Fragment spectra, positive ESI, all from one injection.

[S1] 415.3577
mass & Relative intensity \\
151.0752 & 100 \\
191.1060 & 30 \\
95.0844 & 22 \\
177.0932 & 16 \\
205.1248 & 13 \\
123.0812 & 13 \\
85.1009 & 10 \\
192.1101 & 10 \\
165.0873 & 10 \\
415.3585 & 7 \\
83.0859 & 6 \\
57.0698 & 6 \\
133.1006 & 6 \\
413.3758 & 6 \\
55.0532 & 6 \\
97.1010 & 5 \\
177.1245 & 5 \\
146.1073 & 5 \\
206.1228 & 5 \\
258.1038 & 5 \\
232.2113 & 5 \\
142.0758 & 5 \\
Best ion formula, uncertain: C28H47O2+. A better scan would help confirm this. Retention 26.4 min.
Assigned peaks: 415.3585 C28H47O2+ precursor; 191.1060 C12H15O2+; 151.0752 C9H11O2+; 133.1006 C10H13+; 123.0812 C8H11O+; 97.1010 C7H13+; 85.1009 C6H13+; 83.0859 C6H11+; 57.0698 C4H9+; 55.0532 C4H7+
Possible structures for C28H46O2 [M+H]+ (probability): dehydro-gamma-tocopherol, Cc1c(O)cc2c(c1C)OC(C)(CCCC(C)CCCC(C)CCCC(C)C)C=C2: 0.11; CC(=CCCC1(C)CCc2cc(O)c(C)c(C)c2O1)CCCC(C)CCCC(C)C: 0.10; CC(C)=CCCC(C)CCCC(C)CCCC1(C)CCc2cc(O)c(C)c(C)c2O1: 0.09; CC(=CCCC(C)CCCC1(C)CCc2cc(O)c(C)c(C)c2O1)CCCC(C)C: 0.07; CC(=CCCC(C)CCCC1(C)CCc2c(C)c(O)cc(C)c2O1)CCCC(C)C: 0.05; other: 0.58

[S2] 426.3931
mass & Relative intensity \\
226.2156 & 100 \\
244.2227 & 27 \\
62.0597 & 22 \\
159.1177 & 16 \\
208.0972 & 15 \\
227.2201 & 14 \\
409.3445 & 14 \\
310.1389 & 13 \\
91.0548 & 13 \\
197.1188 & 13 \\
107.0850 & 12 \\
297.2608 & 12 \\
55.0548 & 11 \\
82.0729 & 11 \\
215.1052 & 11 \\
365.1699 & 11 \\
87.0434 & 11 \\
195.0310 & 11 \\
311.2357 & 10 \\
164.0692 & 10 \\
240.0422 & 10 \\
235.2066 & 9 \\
Best ion formula, uncertain: C26H52NO3+. Retention 26.4 min.

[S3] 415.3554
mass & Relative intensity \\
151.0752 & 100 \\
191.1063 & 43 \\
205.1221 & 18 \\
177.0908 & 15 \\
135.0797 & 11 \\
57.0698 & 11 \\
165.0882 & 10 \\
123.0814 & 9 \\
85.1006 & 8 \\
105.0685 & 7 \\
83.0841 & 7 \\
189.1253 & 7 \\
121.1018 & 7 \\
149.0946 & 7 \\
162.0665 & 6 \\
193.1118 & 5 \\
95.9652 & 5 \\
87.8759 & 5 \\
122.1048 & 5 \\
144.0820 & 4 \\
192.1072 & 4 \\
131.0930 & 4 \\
Composition C28H47O2+; not identified further. A better scan would help confirm this. Retention 26.5 min.
Assigned peaks: 205.1221 C13H17O2+; 191.1063 C12H15O2+; 177.0908 C11H13O2+; 151.0752 C9H11O2+; 135.0797 C9H11O+; 121.1018 C9H13+; 85.1006 C6H13+; 57.0698 C4H9+
Possible structures for C28H46O2 [M+H]+ (probability): dehydro-gamma-tocopherol, Cc1c(O)cc2c(c1C)OC(C)(CCCC(C)CCCC(C)CCCC(C)C)C=C2: 0.11; CC(=CCCC1(C)CCc2cc(O)c(C)c(C)c2O1)CCCC(C)CCCC(C)C: 0.10; CC(C)=CCCC(C)CCCC(C)CCCC1(C)CCc2cc(O)c(C)c(C)c2O1: 0.09; CC(=CCCC(C)CCCC1(C)CCc2cc(O)c(C)c(C)c2O1)CCCC(C)C: 0.07; CC(=CCCC(C)CCCC1(C)CCc2c(C)c(O)cc(C)c2O1)CCCC(C)C: 0.05; other: 0.58

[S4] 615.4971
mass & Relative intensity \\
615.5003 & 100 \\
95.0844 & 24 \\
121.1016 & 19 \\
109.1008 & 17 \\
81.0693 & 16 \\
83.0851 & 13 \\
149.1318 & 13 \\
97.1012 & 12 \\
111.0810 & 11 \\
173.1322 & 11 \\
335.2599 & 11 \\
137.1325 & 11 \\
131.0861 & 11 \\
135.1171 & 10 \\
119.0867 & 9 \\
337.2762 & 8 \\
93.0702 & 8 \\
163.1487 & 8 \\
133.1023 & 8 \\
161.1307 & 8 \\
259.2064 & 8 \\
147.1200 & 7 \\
Composition C39H67O5+; not identified further. Class: Glycerolipids. Retention 26.5 min.
Assigned peaks: 615.5003 C39H67O5+ precursor; 259.2064 C18H27O+; 173.1322 C13H17+; 163.1487 C12H19+; 149.1318 C11H17+; 137.1325 C10H17+; 135.1171 C10H15+; 131.0861 C10H11+; 121.1016 C9H13+; 111.0810 C7H11O+; 109.1008 C8H13+; 97.1012 C7H13+; 93.0702 C7H9+; 83.0851 C6H11+; 81.0693 C6H9+

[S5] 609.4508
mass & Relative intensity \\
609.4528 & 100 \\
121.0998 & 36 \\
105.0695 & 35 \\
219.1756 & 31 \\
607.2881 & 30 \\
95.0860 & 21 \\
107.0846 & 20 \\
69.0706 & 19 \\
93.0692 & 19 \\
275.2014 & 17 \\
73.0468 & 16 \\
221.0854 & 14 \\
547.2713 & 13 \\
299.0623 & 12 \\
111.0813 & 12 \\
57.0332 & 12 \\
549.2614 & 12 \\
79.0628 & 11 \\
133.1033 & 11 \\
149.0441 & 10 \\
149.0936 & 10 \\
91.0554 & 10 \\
Best ion formula, uncertain: C39H61O5+. A better scan would help confirm this. Retention 26.5 min.

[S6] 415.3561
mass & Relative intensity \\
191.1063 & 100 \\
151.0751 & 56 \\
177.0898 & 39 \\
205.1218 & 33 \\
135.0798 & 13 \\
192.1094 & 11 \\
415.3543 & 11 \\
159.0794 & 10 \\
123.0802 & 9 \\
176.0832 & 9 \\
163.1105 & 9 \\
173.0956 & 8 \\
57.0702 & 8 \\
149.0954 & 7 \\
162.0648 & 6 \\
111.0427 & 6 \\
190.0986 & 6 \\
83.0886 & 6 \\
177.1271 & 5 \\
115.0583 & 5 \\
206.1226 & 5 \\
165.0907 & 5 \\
Best ion formula, uncertain: C28H47O2+. Retention 26.5 min.
Assigned peaks: 415.3543 C28H47O2+ precursor; 205.1218 C13H17O2+; 191.1063 C12H15O2+; 177.1271 C12H17O+; 177.0898 C11H13O2+; 173.0956 C12H13O+; 165.0907 C10H13O2+; 159.0794 C11H11O+; 151.0751 C9H11O2+; 149.0954 C10H13O+; 135.0798 C9H11O+; 123.0802 C8H11O+; 57.0702 C4H9+
Possible structures for C28H46O2 [M+H]+ (probability): CC(=CCC1=CC(=O)C(C)=C(C)C1=O)CCCC(C)CCCC(C)CCCC(C)C: 0.15; CC(C)=CCCC(C)CCCC(C)CCCC1(C)CCc2cc(O)c(C)c(C)c2O1: 0.08; other: 0.77

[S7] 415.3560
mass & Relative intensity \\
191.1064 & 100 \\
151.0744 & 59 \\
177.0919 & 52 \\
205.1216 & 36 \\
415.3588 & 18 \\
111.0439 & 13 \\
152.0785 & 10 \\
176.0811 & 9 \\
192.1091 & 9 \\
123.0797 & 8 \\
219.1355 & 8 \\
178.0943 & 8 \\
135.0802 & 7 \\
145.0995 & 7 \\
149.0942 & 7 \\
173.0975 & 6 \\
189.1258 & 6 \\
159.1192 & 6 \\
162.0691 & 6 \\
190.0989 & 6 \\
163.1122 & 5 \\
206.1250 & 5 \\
Composition C28H47O2+; not identified further. A better scan would help confirm this. Retention 26.5 min.
Assigned peaks: 415.3588 C28H47O2+ precursor; 205.1216 C13H17O2+; 191.1064 C12H15O2+; 163.1122 C11H15O+; 151.0744 C9H11O2+; 135.0802 C9H11O+; 123.0797 C8H11O+; 111.0439 C6H7O2+
Possible structures for C28H46O2 [M+H]+ (probability): dehydro-gamma-tocopherol, Cc1c(O)cc2c(c1C)OC(C)(CCCC(C)CCCC(C)CCCC(C)C)C=C2: 0.11; CC(=CCCC1(C)CCc2cc(O)c(C)c(C)c2O1)CCCC(C)CCCC(C)C: 0.10; CC(C)=CCCC(C)CCCC(C)CCCC1(C)CCc2cc(O)c(C)c(C)c2O1: 0.09; CC(=CCCC(C)CCCC1(C)CCc2cc(O)c(C)c(C)c2O1)CCCC(C)C: 0.07; CC(=CCCC(C)CCCC1(C)CCc2c(C)c(O)cc(C)c2O1)CCCC(C)C: 0.05; other: 0.58

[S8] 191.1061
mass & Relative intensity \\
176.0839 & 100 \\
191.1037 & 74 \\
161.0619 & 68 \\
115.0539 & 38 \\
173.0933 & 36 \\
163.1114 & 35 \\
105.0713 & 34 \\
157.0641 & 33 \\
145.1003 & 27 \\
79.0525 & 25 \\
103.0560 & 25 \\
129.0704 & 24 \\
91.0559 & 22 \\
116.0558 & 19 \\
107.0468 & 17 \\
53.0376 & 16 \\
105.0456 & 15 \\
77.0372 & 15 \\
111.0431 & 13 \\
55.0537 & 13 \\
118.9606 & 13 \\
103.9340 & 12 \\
Mass differences fit CO to 163.1114, CH2O2 to 145.1003. Low-mass fragments fit 163.1114 C11H15O+, 145.1003 C11H13+, 129.0704 C10H9+, 115.0539 C9H7+, 55.0537 C4H7+. Retention 26.5 min.

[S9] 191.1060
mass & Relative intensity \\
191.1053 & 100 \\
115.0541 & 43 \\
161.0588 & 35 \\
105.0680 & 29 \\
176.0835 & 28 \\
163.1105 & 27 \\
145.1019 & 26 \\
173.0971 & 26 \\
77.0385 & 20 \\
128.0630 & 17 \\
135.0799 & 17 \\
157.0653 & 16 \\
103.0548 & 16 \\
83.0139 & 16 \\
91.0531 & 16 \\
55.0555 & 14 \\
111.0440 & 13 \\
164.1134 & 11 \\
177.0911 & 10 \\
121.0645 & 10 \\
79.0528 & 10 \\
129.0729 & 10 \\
Composition C12H15O2+; not identified further. Retention 26.5 min.

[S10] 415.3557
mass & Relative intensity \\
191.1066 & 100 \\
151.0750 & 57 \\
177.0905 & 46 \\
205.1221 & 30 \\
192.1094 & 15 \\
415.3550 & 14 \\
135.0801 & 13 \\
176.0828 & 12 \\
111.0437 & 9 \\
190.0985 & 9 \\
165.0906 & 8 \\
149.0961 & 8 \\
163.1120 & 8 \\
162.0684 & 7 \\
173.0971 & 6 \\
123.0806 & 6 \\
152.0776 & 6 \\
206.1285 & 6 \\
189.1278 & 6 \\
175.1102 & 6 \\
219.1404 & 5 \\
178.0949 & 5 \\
Best ion formula, uncertain: C28H47O2+. Retention 26.5 min.
Assigned peaks: 415.3550 C28H47O2+ precursor; 205.1221 C13H17O2+; 191.1066 C12H15O2+; 189.1278 C13H17O+; 177.0905 C11H13O2+; 176.0828 C11H12O2+•; 165.0906 C10H13O2+; 163.1120 C11H15O+; 151.0750 C9H11O2+; 149.0961 C10H13O+; 135.0801 C9H11O+; 123.0806 C8H11O+; 111.0437 C6H7O2+
Possible structures for C28H46O2 [M+H]+ (probability): CC(=CCC1=CC(=O)C(C)=C(C)C1=O)CCCC(C)CCCC(C)CCCC(C)C: 0.16; CC(C)=CCCC(C)CCCC(C)CCCC1(C)CCc2cc(O)c(C)c(C)c2O1: 0.08; other: 0.76

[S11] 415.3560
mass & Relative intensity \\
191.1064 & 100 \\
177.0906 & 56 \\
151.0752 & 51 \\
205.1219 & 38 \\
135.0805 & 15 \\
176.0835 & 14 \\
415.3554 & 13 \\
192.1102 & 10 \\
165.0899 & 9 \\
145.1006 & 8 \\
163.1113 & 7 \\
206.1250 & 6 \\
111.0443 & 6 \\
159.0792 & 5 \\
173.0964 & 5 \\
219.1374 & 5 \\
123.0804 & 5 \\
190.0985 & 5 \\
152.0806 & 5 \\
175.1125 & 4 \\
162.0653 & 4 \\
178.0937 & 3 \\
Best ion formula, uncertain: C28H47O2+. Retention 26.5 min.
Assigned peaks: 415.3554 C28H47O2+ precursor; 219.1374 C14H19O2+; 205.1219 C13H17O2+; 191.1064 C12H15O2+; 177.0906 C11H13O2+; 176.0835 C11H12O2+•; 175.1125 C12H15O+; 173.0964 C12H13O+; 165.0899 C10H13O2+; 163.1113 C11H15O+; 151.0752 C9H11O2+; 145.1006 C11H13+; 135.0805 C9H11O+; 123.0804 C8H11O+; 111.0443 C6H7O2+
Possible structures for C28H46O2 [M+H]+ (probability): CC(=CCC1=CC(=O)C(C)=C(C)C1=O)CCCC(C)CCCC(C)CCCC(C)C: 0.16; CC(C)=CCCC(C)CCCC(C)CCCC1(C)CCc2cc(O)c(C)c(C)c2O1: 0.08; other: 0.76

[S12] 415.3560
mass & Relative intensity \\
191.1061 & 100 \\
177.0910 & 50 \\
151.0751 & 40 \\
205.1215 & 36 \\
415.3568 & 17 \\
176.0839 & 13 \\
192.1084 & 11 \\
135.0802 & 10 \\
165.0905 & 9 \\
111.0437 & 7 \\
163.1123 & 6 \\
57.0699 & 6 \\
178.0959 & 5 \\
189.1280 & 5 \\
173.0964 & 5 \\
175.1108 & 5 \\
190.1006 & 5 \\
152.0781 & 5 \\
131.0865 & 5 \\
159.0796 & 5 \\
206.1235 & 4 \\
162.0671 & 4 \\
Best ion formula, uncertain: C28H47O2+. Retention 26.5 min.
Assigned peaks: 415.3568 C28H47O2+ precursor; 205.1215 C13H17O2+; 191.1061 C12H15O2+; 189.1280 C13H17O+; 177.0910 C11H13O2+; 176.0839 C11H12O2+•; 175.1108 C12H15O+; 173.0964 C12H13O+; 165.0905 C10H13O2+; 163.1123 C11H15O+; 159.0796 C11H11O+; 151.0751 C9H11O2+; 135.0802 C9H11O+; 111.0437 C6H7O2+; 57.0699 C4H9+
Possible structures for C28H46O2 [M+H]+ (probability): CC(=CCC1=CC(=O)C(C)=C(C)C1=O)CCCC(C)CCCC(C)CCCC(C)C: 0.16; CC(C)=CCCC(C)CCCC(C)CCCC1(C)CCc2cc(O)c(C)c(C)c2O1: 0.08; other: 0.76

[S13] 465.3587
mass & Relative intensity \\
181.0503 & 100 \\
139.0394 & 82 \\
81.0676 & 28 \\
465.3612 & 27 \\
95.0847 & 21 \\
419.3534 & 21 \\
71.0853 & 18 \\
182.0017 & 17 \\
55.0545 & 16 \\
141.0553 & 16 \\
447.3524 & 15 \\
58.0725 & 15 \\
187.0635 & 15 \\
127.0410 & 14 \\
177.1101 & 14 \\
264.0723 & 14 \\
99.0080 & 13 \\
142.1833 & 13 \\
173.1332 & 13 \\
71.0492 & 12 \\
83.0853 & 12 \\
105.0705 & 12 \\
Mass differences fit CH2O2 to 419.3534. Low-mass fragments fit 139.0394 C7H7O3+, 99.0080 C4H3O3+, 95.0847 C7H11+, 83.0853 C6H11+, 71.0853 C5H11+, 71.0492 C4H7O+, 55.0545 C4H7+. Retention 26.6 min.

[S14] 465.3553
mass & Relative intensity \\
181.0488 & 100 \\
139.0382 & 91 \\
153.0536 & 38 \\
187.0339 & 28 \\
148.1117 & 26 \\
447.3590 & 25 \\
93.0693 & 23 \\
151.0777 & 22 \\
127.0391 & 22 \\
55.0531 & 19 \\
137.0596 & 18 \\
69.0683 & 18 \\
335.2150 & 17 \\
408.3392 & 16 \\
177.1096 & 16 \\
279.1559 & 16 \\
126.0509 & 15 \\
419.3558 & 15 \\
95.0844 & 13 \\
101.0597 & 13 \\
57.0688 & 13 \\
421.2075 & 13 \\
Composition C28H49O5+; not identified further. Retention 26.6 min.

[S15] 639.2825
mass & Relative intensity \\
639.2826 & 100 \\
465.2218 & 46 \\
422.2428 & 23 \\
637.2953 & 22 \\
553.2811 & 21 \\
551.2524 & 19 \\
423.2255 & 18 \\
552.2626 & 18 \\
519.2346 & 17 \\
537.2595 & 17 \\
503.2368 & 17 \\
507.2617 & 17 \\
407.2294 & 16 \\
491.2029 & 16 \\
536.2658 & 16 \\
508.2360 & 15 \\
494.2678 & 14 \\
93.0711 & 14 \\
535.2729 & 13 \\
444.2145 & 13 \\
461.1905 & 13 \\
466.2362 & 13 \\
Best ion formula, uncertain: C36H39N4O7+. A better scan would help confirm this. Retention 26.6 min.
Assigned peaks: 639.2826 C36H39N4O7+ precursor; 553.2811 C33H37N4O4+; 552.2626 C34H36N2O5+•; 551.2524 C34H35N2O5+; 535.2729 C35H37NO4+•; 519.2346 C29H33N3O6+•; 508.2360 C35H30N3O+; 494.2678 C33H36NO3+; 491.2029 C27H29N3O6+•; 466.2362 C31H32NO3+; 422.2428 C25H32N3O3+; 407.2294 C20H31N4O5+

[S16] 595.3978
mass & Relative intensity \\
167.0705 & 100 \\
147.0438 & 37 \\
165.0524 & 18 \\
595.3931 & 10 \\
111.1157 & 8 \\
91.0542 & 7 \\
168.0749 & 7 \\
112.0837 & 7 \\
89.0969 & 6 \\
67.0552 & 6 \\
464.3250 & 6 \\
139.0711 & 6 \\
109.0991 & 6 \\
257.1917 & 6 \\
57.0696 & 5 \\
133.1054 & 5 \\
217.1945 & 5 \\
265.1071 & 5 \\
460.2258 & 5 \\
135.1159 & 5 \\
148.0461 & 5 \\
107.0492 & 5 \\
Best ion formula, uncertain: C37H55O6+. Retention 26.6 min.
Assigned peaks: 595.3931 C37H55O6+ precursor; 265.1071 C14H17O5+; 217.1945 C16H25+; 167.0705 C9H11O3+; 147.0438 C9H7O2+; 135.1159 C10H15+; 111.1157 C8H15+; 107.0492 C7H7O+; 91.0542 C7H7+; 89.0969 C5H13O+; 67.0552 C5H7+; 57.0696 C4H9+

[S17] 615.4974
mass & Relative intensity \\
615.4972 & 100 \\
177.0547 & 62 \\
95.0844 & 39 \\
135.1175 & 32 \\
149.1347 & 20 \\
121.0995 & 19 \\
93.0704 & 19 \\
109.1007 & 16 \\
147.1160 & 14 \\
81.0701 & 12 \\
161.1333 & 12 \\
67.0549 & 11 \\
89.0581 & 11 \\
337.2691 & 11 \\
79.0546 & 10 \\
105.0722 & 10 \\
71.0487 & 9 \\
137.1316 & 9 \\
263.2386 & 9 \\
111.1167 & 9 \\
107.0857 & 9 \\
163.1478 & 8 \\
Best ion formula, uncertain: C39H67O5+. Retention 26.6 min.
Assigned peaks: 615.4972 C39H67O5+ precursor; 177.0547 C10H9O3+; 163.1478 C12H19+; 147.1160 C11H15+; 137.1316 C10H17+; 135.1175 C10H15+; 111.1167 C8H15+; 109.1007 C8H13+; 107.0857 C8H11+; 95.0844 C7H11+; 93.0704 C7H9+; 81.0701 C6H9+; 79.0546 C6H7+; 71.0487 C4H7O+; 67.0549 C5H7+

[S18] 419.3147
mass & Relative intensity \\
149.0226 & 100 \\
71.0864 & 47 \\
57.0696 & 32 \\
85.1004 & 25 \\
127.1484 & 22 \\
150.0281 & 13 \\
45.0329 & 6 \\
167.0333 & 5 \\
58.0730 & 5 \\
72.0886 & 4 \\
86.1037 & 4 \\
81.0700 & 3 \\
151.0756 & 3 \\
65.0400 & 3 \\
Low-mass fragments fit 127.1484 C9H19+, 85.1004 C6H13+, 57.0696 C4H9+, 45.0329 C2H5O+. Retention 26.6 min.

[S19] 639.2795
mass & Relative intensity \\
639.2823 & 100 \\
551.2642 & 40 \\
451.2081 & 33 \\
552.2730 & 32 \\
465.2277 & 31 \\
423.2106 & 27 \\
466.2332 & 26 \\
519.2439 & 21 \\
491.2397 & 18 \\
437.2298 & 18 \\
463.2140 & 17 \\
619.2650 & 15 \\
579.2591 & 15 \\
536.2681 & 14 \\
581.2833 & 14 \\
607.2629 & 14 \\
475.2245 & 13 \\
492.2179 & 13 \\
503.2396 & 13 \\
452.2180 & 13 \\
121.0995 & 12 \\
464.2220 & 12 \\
Best ion formula, uncertain: C36H39N4O7+. Class: Tetrapyrroles and derivatives. Retention 26.6 min.
Assigned peaks: 639.2823 C36H39N4O7+ precursor; 579.2591 C34H35N4O5+; 552.2730 C35H38NO5+; 551.2642 C33H35N4O4+; 536.2681 C34H36N2O4+•; 503.2396 C29H33N3O5+•; 492.2179 C32H30NO4+; 491.2397 C28H33N3O5+•; 466.2332 C26H32N3O5+; 464.2220 C31H30NO3+; 452.2180 C25H30N3O5+; 451.2081 C25H29N3O5+•

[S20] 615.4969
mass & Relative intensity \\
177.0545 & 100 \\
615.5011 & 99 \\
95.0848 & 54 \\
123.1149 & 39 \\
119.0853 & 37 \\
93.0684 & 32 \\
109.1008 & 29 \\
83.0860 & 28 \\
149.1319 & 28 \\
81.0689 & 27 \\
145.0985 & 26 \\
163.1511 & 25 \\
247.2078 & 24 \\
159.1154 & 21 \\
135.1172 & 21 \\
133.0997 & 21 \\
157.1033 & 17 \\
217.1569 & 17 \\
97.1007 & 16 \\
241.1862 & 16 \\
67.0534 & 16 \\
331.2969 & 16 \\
Best ion formula, uncertain: C39H67O5+. Retention 26.6 min.

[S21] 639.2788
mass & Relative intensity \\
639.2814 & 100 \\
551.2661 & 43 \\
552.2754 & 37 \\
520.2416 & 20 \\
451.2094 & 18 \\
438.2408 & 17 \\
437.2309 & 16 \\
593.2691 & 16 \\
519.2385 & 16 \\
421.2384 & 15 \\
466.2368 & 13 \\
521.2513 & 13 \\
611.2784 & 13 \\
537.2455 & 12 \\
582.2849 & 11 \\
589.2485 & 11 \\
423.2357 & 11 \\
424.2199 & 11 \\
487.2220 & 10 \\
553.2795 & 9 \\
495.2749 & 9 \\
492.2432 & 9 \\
Best ion formula, uncertain: C36H39N4O7+. Retention 26.7 min.
Assigned peaks: 639.2814 C36H39N4O7+ precursor; 582.2849 C34H38N4O5+•; 552.2754 C35H38NO5+; 537.2455 C29H35N3O7+•; 520.2416 C29H34N3O6+; 492.2432 C35H30N3+; 487.2220 C29H31N2O5+; 466.2368 C31H32NO3+; 437.2309 C27H33O5+

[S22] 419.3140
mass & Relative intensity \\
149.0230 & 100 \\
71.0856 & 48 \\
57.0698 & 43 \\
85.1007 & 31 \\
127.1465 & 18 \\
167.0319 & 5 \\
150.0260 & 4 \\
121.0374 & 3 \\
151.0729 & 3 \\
Tentative formulas, best first: C26H43O4+ (score 0.86, explains 59%). Top candidate: [M+H]+ of C26H42O4. Assuming C26H43O4+: main product ions: 149.0230 C8H5O3+, 85.1007 C6H13+, 71.0856 C5H11+, 57.0698 C4H9+. Retention 26.7 min.

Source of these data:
Acquired on: Bruker Daltonics maXis series
Preparation in this study: Tissue powder extracted with MeOH:ammonium acetate buffer (polar) or MTBE:MeOH:water (lipid); UPLC-ESI-qTOF (Bruker maXis), positive mode, data-dependent MS/MS; polar extracts injected concentrated and 1:10 diluted.
Run details: method: concentrated injection, positive mode; run type: pooled QC
Data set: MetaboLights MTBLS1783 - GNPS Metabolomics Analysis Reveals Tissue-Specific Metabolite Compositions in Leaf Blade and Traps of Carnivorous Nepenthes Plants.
Keywords: GNPS Metabolomics MetaboLights
